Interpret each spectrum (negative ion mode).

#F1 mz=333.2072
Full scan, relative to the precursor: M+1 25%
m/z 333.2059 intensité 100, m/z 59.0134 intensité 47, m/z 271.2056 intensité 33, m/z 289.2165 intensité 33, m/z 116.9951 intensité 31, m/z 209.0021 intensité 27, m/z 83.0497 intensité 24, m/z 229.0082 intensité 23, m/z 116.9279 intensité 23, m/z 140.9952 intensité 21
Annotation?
Ion C20H29O4-, likely [M-H]- of C20H30O4; structure open. Some main peaks are unassigned, so the spectrum may be mixed. Retention 9.5 min. Energy setting: 35.

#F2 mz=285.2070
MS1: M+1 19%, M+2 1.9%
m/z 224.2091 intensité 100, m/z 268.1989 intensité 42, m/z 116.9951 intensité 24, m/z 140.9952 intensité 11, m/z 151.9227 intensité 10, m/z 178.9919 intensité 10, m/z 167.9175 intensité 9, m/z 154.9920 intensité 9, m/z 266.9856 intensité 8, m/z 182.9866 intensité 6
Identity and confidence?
Ion formula probably C16H29O4-. Some main peaks are unassigned, so the spectrum may be mixed. Retention 9.5 min. Energy setting: 35.

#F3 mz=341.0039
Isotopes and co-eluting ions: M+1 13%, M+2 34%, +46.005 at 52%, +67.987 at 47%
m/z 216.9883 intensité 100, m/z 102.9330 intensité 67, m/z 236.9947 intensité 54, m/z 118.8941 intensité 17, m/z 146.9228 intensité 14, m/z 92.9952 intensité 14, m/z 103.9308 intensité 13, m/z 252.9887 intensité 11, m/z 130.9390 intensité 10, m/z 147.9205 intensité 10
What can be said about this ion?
Likely nickel adduct ion: NiC10H11N4O6-. Estimated probability 0.56. Retention 9.5 min. Energy setting: 35.

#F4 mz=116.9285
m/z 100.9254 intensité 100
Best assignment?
Reads as inorganic or metal-containing ion. Estimated probability 0.80. Retention 9.5 min. Energy setting: 35.

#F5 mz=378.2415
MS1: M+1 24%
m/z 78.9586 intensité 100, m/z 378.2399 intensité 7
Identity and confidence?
Likely the lipid SPBP 18:1;O2 (C18H38NO5P, [M-H]-). Estimated probability 0.76. Retention 9.6 min. Energy setting: 35.
Peak assignments: m/z 378.2399 C18H37NO5P- (precursor); m/z 78.9586 O3P-

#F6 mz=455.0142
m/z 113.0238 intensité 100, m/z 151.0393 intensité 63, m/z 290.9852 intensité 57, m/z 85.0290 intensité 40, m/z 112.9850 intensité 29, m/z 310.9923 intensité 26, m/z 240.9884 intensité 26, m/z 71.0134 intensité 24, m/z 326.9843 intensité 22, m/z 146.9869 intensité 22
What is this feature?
Unassigned. The spectrum may be mixed. Retention 9.6 min. Energy setting: 35.

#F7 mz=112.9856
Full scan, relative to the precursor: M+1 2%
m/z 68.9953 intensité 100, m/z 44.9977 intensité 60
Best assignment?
[M-H]- of C2HF3O2, probably Trifluoroacetic acid, O=C(O)C(F)(F)F. Likely class: Carboxylic acids and derivatives. Estimated probability 0.81. Retention 9.6 min. Energy setting: 35.
Possible structures for C2HF3O2 [M-H]- (probability): Trifluoroacetic acid, O=C(O)C(F)(F)F (0.81); none of these (0.19)
Peak assignments: m/z 68.9953 CF3- loss of CO2

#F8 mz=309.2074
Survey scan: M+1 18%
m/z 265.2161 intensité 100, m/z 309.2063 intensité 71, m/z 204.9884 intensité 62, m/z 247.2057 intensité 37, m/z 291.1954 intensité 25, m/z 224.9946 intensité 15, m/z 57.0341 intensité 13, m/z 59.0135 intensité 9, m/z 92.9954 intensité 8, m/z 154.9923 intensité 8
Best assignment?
Ion C18H29O4-, likely [M-H]- of C18H30O4; structure open. Likely class: Fatty Acyls. Estimated probability 0.97. Retention 9.6 min. Energy setting: 35.
Peak assignments: m/z 309.2063 C18H29O4- (precursor); m/z 291.1954 C18H27O3- loss of H2O; m/z 265.2161 C17H29O2- loss of CO2; m/z 247.2057 C17H27O- loss of CH2O3; m/z 59.0135 C2H3O2-; m/z 57.0341 C3H5O-

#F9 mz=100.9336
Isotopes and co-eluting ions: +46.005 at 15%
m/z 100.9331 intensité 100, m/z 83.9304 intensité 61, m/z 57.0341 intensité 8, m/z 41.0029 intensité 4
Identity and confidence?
No annotation. Retention 9.6 min. Energy setting: 35.

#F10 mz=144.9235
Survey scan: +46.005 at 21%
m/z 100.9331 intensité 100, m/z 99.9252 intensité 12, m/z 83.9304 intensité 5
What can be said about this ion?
Reads as inorganic or metal-containing ion. Estimated probability 0.80. Retention 9.6 min. Energy setting: 35.

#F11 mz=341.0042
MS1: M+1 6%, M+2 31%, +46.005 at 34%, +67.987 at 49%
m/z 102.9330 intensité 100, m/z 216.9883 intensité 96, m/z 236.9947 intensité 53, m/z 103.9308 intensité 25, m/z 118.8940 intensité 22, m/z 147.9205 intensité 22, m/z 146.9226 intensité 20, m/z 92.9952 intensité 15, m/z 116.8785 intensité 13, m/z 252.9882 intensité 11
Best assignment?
Likely nickel adduct ion: NiC10H11N4O6-. Estimated probability 0.56. Retention 9.6 min. Energy setting: 35.

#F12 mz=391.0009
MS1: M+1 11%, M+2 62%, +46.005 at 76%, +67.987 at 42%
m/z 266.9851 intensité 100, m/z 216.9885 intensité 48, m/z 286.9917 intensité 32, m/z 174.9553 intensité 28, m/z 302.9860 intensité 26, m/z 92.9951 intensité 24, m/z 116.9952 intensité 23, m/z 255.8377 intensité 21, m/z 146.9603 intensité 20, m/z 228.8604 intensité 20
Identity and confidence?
Unassigned. Retention 9.6 min. Energy setting: 35.

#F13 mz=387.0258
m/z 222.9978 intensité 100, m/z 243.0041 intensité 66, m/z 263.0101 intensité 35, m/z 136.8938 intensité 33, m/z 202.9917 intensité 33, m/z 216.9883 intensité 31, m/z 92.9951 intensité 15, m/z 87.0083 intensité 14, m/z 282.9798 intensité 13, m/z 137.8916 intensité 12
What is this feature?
Not annotated. The spectrum may be mixed. Retention 9.6 min. Energy setting: 35.

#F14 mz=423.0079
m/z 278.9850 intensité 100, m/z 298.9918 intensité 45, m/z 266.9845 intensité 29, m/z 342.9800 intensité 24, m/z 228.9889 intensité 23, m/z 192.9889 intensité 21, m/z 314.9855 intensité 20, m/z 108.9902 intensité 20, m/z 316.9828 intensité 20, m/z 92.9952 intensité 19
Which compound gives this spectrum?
Not annotated. The spectrum may be mixed. Retention 9.6 min. Energy setting: 35.

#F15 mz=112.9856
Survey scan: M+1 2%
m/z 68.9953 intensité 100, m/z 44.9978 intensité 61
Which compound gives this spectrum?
[M-H]- of C2HF3O2, probably Trifluoroacetic acid, O=C(O)C(F)(F)F. Likely class: Carboxylic acids and derivatives. Estimated probability 0.81. Retention 9.6 min. Energy setting: 35.
Possible structures for C2HF3O2 [M-H]- (probability): Trifluoroacetic acid, O=C(O)C(F)(F)F (0.81); none of these (0.19)
Peak assignments: m/z 68.9953 CF3- loss of CO2

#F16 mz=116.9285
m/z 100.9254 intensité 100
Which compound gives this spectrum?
Reads as inorganic or metal-containing ion. Estimated probability 0.80. Retention 9.6 min. Energy setting: 35.

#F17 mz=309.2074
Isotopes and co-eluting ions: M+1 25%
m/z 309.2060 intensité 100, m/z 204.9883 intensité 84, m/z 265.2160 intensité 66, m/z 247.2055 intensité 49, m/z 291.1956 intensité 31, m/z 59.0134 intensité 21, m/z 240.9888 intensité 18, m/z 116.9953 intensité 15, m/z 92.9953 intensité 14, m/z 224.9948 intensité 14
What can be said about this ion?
Composition C18H29O4-; not identified further. Retention 9.6 min. Energy setting: 35.

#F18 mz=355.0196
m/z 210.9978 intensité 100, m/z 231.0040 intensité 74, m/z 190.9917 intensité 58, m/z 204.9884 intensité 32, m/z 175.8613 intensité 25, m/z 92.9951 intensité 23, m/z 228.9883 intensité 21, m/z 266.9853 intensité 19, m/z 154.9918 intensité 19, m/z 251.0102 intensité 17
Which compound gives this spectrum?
Unknown. The spectrum may be mixed. Retention 9.6 min. Energy setting: 35.

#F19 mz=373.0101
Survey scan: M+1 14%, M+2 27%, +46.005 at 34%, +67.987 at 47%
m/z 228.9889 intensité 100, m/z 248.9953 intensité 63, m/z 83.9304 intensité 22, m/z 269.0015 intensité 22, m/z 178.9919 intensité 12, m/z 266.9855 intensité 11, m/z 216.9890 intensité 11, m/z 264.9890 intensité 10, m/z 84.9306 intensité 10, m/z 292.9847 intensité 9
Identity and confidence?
Candidate ion formulas, none certain: C16H9ClF3O5-, score 0.19. Retention 9.6 min. Energy setting: 35.

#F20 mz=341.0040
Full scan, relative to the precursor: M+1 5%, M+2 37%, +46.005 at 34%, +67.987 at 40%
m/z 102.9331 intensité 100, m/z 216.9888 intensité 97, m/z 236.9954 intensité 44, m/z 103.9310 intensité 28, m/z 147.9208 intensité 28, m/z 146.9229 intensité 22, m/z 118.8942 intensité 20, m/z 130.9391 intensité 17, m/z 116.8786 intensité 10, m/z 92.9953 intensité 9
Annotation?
Likely nickel adduct ion: NiC10H11N4O6-. Estimated probability 0.56. Retention 9.7 min. Energy setting: 35.

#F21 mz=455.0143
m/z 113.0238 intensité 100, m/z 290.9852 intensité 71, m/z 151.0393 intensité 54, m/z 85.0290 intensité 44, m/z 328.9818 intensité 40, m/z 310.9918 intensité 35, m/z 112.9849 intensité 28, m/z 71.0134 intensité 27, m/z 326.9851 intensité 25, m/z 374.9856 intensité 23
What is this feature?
No annotation. The spectrum may be mixed. Retention 9.7 min. Energy setting: 35.

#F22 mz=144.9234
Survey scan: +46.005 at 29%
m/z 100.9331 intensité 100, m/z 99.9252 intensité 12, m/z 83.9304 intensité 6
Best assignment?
Reads as inorganic or metal-containing ion. Estimated probability 0.80. Retention 9.7 min. Energy setting: 35.

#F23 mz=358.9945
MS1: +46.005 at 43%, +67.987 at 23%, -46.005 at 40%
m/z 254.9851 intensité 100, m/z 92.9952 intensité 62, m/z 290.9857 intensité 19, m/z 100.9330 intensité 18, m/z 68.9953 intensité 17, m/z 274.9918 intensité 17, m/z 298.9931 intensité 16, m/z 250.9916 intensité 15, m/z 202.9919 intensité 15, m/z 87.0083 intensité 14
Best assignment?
Reads as metal adduct ion. Estimated probability 0.78. Retention 9.7 min. Energy setting: 35.

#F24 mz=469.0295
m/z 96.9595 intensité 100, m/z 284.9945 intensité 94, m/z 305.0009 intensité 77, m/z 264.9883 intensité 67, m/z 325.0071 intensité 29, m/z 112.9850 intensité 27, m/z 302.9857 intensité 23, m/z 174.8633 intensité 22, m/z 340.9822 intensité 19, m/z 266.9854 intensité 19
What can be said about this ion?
Reads as metal adduct ion. Estimated probability 0.59. The spectrum may be mixed. Retention 9.7 min. Energy setting: 35.

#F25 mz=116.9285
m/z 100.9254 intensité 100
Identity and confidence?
Reads as inorganic or metal-containing ion. Estimated probability 0.80. Retention 9.7 min. Energy setting: 35.

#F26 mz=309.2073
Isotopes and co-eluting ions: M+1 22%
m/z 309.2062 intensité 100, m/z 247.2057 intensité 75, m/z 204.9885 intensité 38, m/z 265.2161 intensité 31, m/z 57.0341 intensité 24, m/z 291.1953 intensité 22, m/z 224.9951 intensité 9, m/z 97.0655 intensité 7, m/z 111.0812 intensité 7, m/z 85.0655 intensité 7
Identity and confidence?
Ion C18H29O4-, likely [M-H]- of C18H30O4; structure open. Likely class: Fatty Acyls. Estimated probability 0.97. Retention 9.7 min. Energy setting: 35.
Peak assignments: m/z 309.2062 C18H29O4- (precursor); m/z 291.1953 C18H27O3- loss of H2O; m/z 265.2161 C17H29O2- loss of CO2; m/z 247.2057 C17H27O- loss of CH2O3; m/z 111.0812 C7H11O-; m/z 97.0655 C6H9O-; m/z 85.0655 C5H9O-; m/z 57.0341 C3H5O-

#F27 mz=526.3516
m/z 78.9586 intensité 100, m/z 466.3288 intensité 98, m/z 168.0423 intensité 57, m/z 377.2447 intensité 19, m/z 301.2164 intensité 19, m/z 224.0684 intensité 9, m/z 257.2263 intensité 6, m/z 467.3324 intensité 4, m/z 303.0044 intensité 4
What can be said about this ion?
A weak lead: LPC O-16:0, C24H52NO6P, [M+HCOO]-. Estimated probability 0.53. The spectrum may be mixed. Retention 9.7 min. Energy setting: 35.
Peak assignments: m/z 466.3288 C23H49NO6P- loss of C2H4O2; m/z 377.2447 C19H38O5P-; m/z 257.2263 C19H29-; m/z 224.0684 C7H15NO5P-; m/z 168.0423 C4H11NO4P-; m/z 78.9586 O3P-

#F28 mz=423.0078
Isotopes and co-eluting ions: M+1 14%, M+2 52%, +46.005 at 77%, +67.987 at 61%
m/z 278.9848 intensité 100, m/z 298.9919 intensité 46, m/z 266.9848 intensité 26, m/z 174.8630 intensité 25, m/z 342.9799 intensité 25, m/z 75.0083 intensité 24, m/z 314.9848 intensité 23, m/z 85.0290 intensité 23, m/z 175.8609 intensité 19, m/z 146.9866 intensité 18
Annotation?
Not annotated. Retention 9.7 min. Energy setting: 35.

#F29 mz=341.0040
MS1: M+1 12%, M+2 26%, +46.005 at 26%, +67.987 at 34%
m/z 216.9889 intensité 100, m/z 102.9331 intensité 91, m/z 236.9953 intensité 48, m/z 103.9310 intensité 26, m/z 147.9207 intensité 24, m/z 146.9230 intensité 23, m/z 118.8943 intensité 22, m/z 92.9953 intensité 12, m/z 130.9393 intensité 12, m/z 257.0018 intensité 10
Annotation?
Likely nickel adduct ion: NiC10H11N4O6-. Estimated probability 0.56. Retention 9.7 min. Energy setting: 35.

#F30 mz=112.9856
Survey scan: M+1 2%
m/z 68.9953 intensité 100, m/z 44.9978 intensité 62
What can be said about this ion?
[M-H]- of C2HF3O2, probably Trifluoroacetic acid, O=C(O)C(F)(F)F. Likely class: Carboxylic acids and derivatives. Estimated probability 0.81. Retention 9.7 min. Energy setting: 35.
Possible structures for C2HF3O2 [M-H]- (probability): Trifluoroacetic acid, O=C(O)C(F)(F)F (0.81); none of these (0.19)
Peak assignments: m/z 68.9953 CF3- loss of CO2

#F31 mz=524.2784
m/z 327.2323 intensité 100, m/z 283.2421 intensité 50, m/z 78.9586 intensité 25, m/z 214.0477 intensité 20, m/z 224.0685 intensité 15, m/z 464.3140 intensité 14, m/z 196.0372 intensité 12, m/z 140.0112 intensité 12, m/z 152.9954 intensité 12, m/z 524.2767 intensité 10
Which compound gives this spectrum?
Ion C27H43NO7P-, likely [M-H]- of C27H44NO7P; structure open. Likely class: Glycerophospholipids. Estimated probability 0.92. The spectrum may be mixed. Retention 9.7 min. Energy setting: 35.
Peak assignments: m/z 524.2767 C27H43NO7P- (precursor); m/z 283.2421 C21H31-; m/z 224.0685 C7H15NO5P-; m/z 214.0477 C5H13NO6P-; m/z 196.0372 C5H11NO5P-; m/z 152.9954 C3H6O5P-; m/z 140.0112 C2H7NO4P-; m/z 78.9586 O3P-

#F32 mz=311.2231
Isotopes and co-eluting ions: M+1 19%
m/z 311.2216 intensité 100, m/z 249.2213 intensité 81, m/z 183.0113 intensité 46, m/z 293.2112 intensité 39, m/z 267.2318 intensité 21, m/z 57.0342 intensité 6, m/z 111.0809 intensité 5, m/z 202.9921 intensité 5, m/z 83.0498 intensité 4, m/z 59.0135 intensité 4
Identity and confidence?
A weak lead: FA 18:2;O2, C18H32O4, [M-H]-. Estimated probability 0.68. Retention 9.7 min. Energy setting: 35.
Peak assignments: m/z 311.2216 C18H31O4- (precursor); m/z 293.2112 C18H29O3- loss of H2O; m/z 267.2318 C17H31O2- loss of CO2; m/z 249.2213 C17H29O- loss of CH2O3; m/z 111.0809 C7H11O-; m/z 83.0498 C5H7O-; m/z 59.0135 C2H3O2-; m/z 57.0342 C3H5O-

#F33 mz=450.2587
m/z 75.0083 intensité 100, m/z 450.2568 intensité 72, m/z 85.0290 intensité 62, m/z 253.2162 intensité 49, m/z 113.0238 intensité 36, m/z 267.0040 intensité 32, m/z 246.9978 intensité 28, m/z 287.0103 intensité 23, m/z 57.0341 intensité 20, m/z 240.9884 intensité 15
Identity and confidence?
Ion C25H37O7-, likely [M-H]- of C25H38O7; structure open. The selected precursor is its M+1 isotope peak. Estimated probability 0.92. The spectrum may be mixed. Retention 9.7 min. Energy setting: 35.

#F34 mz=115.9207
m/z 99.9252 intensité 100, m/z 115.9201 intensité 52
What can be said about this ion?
Reads as inorganic or metal-containing ion. This scan alone may not settle the call. Estimated probability 0.78. Retention 9.8 min. Energy setting: 35.

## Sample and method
Source: Homo sapiens
Mass spectrometer: Thermo Orbitrap Fusion Lumos Tribrid
Treatment: CD19 CAR T cell therapy
Clinical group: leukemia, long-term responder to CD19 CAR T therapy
Time: day 28 after CAR T infusion
Method: reversed-phase negative
Material: bone marrow serum
Sample: sample source: Bone marrow serum
Data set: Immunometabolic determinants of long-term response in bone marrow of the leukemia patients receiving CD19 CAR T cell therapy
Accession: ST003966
